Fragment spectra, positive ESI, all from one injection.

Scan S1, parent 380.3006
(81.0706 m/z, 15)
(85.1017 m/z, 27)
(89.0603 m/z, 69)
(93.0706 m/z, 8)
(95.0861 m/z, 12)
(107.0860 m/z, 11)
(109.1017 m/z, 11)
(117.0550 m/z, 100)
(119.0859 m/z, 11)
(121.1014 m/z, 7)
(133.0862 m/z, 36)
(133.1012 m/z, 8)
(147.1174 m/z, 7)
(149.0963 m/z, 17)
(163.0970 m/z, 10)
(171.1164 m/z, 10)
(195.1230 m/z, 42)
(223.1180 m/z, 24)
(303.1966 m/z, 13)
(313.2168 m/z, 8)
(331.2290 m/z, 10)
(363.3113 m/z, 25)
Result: Tentative composition C19H42NO6+. Confidence 0.57. Observed at 10.8 min.
Peaks: 81.0706 = C6H9+ | 85.1017 = C6H13+ | 89.0603 = C4H9O2+ | 93.0706 = C7H9+ | 95.0861 = C7H11+ | 107.0860 = C8H11+ | 109.1017 = C8H13+ | 117.0550 = C5H9O3+ | 119.0859 = C9H11+ | 121.1014 = C9H13+ | 133.0862 = C6H13O3+ | 133.1012 = C10H13+ | 147.1174 = C11H15+ | 149.0963 = C10H13O+ | 163.0970 = C7H15O4+ | 195.1230 = C8H19O5+ | 223.1180 = C9H19O6+

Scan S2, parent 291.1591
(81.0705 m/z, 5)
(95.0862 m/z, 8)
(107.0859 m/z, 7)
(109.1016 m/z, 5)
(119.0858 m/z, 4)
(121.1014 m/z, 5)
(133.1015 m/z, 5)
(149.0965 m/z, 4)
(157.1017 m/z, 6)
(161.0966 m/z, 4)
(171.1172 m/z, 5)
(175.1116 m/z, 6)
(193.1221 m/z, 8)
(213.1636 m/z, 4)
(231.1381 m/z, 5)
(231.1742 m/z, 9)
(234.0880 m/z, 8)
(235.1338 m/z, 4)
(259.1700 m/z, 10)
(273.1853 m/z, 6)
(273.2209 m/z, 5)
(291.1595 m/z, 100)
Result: Likely formula C17H22O4 ([M+H]+, ion C17H23O4+). Confidence 0.92. Observed at 10.5 min.
Peaks: 81.0705 = C6H9+ | 95.0862 = C7H11+ | 107.0859 = C8H11+ | 109.1016 = C8H13+ | 119.0858 = C9H11+ | 121.1014 = C9H13+ | 133.1015 = C10H13+ | 149.0965 = C10H13O+ | 157.1017 = C12H13+ | 161.0966 = C11H13O+ | 171.1172 = C13H15+ | 175.1116 = C12H15O+ | 193.1221 = C12H17O2+ loss of C5H6O2 | 213.1636 = C16H21+ loss of CH2O4 | 231.1381 = C15H19O2+ loss of C2H4O2 | 235.1338 = C14H19O3+ loss of C3H4O | 291.1595 = precursor

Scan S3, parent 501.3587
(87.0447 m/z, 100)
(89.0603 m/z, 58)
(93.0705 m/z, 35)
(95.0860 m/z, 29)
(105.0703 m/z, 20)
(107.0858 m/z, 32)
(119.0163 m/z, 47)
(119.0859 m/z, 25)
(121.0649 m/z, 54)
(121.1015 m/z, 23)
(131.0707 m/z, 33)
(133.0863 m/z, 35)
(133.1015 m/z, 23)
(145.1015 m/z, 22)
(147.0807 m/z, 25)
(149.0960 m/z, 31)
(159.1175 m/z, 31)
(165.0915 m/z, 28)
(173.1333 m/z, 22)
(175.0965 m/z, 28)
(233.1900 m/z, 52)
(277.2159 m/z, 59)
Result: Tentative composition C31H49O5+. Confidence 0.69. Observed at 10.7 min.
Peaks: 87.0447 = C4H7O2+ | 93.0705 = C7H9+ | 95.0860 = C7H11+ | 105.0703 = C8H9+ | 107.0858 = C8H11+ | 119.0859 = C9H11+ | 121.0649 = C8H9O+ | 121.1015 = C9H13+ | 131.0707 = C6H11O3+ | 133.1015 = C10H13+ | 145.1015 = C11H13+ | 147.0807 = C10H11O+ | 149.0960 = C10H13O+ | 159.1175 = C12H15+ | 165.0915 = C10H13O2+ | 173.1333 = C13H17+ | 175.0965 = C8H15O4+ | 233.1900 = C16H25O+

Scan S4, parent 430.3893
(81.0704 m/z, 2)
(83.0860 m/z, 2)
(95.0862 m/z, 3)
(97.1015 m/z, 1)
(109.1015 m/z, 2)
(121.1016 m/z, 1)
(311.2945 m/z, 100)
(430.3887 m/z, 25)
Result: Composition C25H52NO4+; not identified further. Observed at 10.9 min.

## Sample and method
Source given for the study: environmental samples
Instrument: Q Exactive
Extract: solid-phase extraction, PPL cartridge
Material: seawater dissolved organic matter
Setting: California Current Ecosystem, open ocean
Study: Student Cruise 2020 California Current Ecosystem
Tags: DOM, Ocean, CCE
